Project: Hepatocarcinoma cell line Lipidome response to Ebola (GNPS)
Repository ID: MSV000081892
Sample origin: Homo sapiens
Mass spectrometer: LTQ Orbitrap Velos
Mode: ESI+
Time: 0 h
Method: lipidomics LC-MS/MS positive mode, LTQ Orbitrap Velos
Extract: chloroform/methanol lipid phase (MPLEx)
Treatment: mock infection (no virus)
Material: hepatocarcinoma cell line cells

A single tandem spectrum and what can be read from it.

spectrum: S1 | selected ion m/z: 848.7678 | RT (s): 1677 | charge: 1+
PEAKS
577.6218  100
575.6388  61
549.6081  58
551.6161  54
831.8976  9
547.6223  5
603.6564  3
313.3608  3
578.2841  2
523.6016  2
Best ion formula, uncertain: C53H102NO6+. This scan alone may not settle the call.
